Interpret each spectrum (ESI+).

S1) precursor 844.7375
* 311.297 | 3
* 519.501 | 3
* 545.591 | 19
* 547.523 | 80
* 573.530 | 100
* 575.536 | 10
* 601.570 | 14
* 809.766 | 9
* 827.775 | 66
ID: The ion is C53H98NO6+. This scan alone may not settle the call. Some main peaks are unassigned, so the spectrum may be mixed. RT = 1608 s

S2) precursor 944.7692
* 311.283 | 10
* 313.318 | 16
* 597.587 | 21 C41H75NO+•
* 599.587 | 100
* 601.610 | 6
* 621.569 | 28
* 623.604 | 69
* 671.600 | 15 C44H79O4+
* 673.604 | 11
* 927.918 | 55
ID: Best ion formula, uncertain: C61H102NO6+. Likely class: Glycerolipids. Estimated probability 0.80. RT = 1615 s

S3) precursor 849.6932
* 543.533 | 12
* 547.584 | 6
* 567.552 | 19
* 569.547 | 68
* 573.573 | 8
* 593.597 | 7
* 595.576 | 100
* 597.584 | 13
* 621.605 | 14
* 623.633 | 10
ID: The ion is C53H94NaO6+. This scan alone may not settle the call. RT = 1617 s

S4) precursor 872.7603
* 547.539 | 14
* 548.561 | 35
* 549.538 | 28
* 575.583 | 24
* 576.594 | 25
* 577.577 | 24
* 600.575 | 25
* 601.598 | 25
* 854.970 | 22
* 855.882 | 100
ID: Best ion formula, uncertain: C55H100NO6+. What was isolated is the M+2 isotope of that ion. RT = 1626 s

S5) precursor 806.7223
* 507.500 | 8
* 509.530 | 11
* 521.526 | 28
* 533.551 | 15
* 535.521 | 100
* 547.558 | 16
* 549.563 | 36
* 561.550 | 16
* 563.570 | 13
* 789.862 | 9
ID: The ion is C50H96NO6+. This scan alone may not settle the call. RT = 1629 s

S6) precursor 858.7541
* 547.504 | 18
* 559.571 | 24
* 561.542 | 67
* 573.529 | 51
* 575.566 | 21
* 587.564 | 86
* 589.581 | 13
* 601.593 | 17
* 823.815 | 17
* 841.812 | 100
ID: Best ion formula, uncertain: C54H100NO6+. RT = 1630 s

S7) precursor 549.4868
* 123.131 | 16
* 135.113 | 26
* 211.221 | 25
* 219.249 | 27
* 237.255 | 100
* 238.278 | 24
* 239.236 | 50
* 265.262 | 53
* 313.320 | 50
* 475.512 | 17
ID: Best ion formula, uncertain: C35H65O4+. RT = 1635 s

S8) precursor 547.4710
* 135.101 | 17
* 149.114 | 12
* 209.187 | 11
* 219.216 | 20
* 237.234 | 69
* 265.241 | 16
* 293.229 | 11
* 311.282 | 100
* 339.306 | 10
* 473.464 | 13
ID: Best ion formula, uncertain: C35H63O4+. This scan alone may not settle the call. Some main peaks are unassigned, so the spectrum may be mixed. RT = 1637 s

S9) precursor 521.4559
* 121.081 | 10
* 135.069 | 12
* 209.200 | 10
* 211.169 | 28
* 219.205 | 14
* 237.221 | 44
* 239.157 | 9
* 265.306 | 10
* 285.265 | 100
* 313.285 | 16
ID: Best ion formula, uncertain: C33H61O4+. This scan alone may not settle the call. RT = 1639 s

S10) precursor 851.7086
* 547.563 | 4
* 549.551 | 5
* 569.531 | 57 C39H69O2+
* 571.540 | 43
* 575.567 | 10
* 578.607 | 3
* 595.592 | 30
* 597.560 | 100
* 623.565 | 13
* 625.606 | 4
ID: C53H96NaO6+; most likely C53H96O6 as [M+Na]+. No structure assigned. Likely class: Glycerolipids. This scan alone may not settle the call. Estimated probability 0.90. RT = 1643 s

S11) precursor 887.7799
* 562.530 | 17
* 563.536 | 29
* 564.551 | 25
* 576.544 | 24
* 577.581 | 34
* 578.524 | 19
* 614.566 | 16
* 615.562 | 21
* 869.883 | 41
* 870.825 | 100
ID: Best ion formula, uncertain: C55H103N2O6+. Another ion of the same compound would help confirm this. RT = 1643 s

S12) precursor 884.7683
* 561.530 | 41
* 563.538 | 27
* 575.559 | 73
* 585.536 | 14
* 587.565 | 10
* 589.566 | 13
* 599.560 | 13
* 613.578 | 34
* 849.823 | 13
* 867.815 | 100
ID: Best ion formula, uncertain: C56H102NO6+. RT = 1643 s

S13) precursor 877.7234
* 569.543 | 10
* 571.559 | 5
* 573.568 | 7
* 575.604 | 10
* 595.569 | 91 C38H75O4+
* 597.540 | 100
* 601.656 | 6
* 621.605 | 7
* 623.574 | 83 C41H76NaO2+
* 859.943 | 5
ID: C55H98NaO6+; most likely C55H98O6 as [M+Na]+. No structure assigned. Likely class: Glycerolipids. This scan alone may not settle the call. Estimated probability 0.90. RT = 1643 s

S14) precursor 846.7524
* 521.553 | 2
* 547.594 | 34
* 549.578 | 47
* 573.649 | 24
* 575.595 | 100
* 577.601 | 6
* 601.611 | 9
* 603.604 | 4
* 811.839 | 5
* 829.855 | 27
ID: Best ion formula, uncertain: C53H100NO6+. This scan alone may not settle the call. RT = 1645 s

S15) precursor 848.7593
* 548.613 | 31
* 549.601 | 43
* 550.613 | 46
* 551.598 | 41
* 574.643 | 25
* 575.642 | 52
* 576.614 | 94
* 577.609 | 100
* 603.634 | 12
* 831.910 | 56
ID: The ion is C53H100NO6+. What was isolated is the M+2 isotope of that ion. RT = 1645 s

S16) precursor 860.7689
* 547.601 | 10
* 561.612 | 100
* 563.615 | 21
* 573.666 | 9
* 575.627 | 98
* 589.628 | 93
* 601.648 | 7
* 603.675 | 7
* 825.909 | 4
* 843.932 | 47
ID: Best ion formula, uncertain: C54H102NO6+. This scan alone may not settle the call. RT = 1650 s

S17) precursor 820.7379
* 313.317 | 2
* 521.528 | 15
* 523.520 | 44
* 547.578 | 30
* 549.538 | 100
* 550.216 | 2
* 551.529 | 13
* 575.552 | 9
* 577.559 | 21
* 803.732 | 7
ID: Best ion formula, uncertain: C51H98NO6+. RT = 1651 s

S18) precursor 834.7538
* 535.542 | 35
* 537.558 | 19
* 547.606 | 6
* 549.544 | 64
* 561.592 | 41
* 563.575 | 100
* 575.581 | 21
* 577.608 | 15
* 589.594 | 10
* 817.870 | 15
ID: The ion is C52H100NO6+. This scan alone may not settle the call. RT = 1658 s

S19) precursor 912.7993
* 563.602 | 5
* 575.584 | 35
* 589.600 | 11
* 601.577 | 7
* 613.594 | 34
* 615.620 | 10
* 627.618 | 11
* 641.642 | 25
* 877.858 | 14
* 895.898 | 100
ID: Best ion formula, uncertain: C58H106NO6+. RT = 1662 s

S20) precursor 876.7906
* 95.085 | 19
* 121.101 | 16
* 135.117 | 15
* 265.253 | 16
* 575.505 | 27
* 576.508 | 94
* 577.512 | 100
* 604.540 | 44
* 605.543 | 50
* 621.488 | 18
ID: Best ion formula, uncertain: C55H104NO6+. What was isolated is the M+2 isotope of that ion. RT = 1662 s

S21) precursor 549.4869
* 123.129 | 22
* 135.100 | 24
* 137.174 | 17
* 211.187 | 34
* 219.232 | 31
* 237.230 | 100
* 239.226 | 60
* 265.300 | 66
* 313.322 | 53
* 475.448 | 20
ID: The ion is C35H65O4+. This scan alone may not settle the call. RT = 1666 s

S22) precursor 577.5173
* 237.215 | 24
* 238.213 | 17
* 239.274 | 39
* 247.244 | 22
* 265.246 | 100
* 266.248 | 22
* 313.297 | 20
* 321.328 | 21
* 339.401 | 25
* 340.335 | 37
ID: Best ion formula, uncertain: C37H69O4+. This scan alone may not settle the call. RT = 1668 s

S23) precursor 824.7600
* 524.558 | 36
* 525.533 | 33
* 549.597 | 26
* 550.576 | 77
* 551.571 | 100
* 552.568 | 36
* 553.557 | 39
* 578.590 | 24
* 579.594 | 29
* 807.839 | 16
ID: Best ion formula, uncertain: C51H100NO6+. What was isolated is the M+2 isotope of that ion. RT = 1668 s

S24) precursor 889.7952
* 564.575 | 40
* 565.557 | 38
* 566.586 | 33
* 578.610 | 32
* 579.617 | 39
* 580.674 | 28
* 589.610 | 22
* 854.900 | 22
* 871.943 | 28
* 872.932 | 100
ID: The ion is C55H105N2O6+. Another ion of the same compound would help confirm this. RT = 1670 s

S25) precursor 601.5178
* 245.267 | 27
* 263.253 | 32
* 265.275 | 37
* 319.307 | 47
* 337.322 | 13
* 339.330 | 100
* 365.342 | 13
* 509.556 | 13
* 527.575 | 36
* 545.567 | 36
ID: Best ion formula, uncertain: C39H69O4+. Some main peaks are unassigned, so the spectrum may be mixed. RT = 1672 s

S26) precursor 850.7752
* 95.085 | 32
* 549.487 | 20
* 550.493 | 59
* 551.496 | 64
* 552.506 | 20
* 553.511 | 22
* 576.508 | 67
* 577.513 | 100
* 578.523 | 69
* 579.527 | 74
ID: Best ion formula, uncertain: C53H102NO6+. What was isolated is the M+2 isotope of that ion. RT = 1673 s

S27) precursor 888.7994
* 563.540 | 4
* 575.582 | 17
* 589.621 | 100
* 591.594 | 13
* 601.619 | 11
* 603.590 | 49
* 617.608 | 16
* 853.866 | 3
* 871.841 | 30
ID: The ion is C56H106NO6+. This scan alone may not settle the call. RT = 1678 s

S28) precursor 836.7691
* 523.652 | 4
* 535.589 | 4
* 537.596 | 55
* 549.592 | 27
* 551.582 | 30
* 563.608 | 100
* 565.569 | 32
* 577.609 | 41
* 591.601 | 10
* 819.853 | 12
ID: Best ion formula, uncertain: C52H102NO6+. This scan alone may not settle the call. RT = 1680 s

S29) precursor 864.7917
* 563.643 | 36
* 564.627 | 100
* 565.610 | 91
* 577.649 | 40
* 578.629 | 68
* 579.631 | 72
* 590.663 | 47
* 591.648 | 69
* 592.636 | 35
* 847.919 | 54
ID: Best ion formula, uncertain: C54H104NO6+. What was isolated is the M+2 isotope of that ion. RT = 1684 s

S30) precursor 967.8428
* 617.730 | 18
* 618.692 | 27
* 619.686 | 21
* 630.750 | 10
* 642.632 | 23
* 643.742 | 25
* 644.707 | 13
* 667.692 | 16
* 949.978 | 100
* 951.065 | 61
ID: The ion is C61H111N2O6+. Another ion of the same compound would help confirm this. RT = 1684 s

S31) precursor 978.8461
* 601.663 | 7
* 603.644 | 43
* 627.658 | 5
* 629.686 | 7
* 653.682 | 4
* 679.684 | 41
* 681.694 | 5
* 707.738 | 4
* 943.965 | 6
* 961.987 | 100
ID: Best ion formula, uncertain: C63H112NO6+. This scan alone may not settle the call. Some main peaks are unassigned, so the spectrum may be mixed. RT = 1688 s

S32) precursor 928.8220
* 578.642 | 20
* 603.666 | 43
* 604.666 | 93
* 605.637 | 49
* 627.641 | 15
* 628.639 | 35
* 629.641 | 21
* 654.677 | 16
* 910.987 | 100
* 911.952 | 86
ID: The ion is C59H108NO6+. What was isolated is the M+2 isotope of that ion. RT = 1688 s

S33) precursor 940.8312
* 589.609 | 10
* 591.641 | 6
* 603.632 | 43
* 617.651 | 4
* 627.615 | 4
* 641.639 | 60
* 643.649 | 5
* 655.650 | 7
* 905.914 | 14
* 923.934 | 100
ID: Best ion formula, uncertain: C60H110NO6+. Some main peaks are unassigned, so the spectrum may be mixed. RT = 1690 s

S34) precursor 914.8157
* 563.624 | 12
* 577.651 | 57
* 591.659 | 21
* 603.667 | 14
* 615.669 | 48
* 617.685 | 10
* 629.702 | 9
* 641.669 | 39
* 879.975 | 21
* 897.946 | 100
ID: Best ion formula, uncertain: C58H108NO6+. RT = 1692 s

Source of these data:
Species: Homo sapiens
MS platform: LTQ Orbitrap Velos
Method: lipidomics LC-MS/MS positive mode, LTQ Orbitrap Velos
Extract: chloroform/methanol lipid phase (MPLEx)
Treatment: mock infection (no virus)
Time: 24 h
Material: hepatocarcinoma cell line cells
Project: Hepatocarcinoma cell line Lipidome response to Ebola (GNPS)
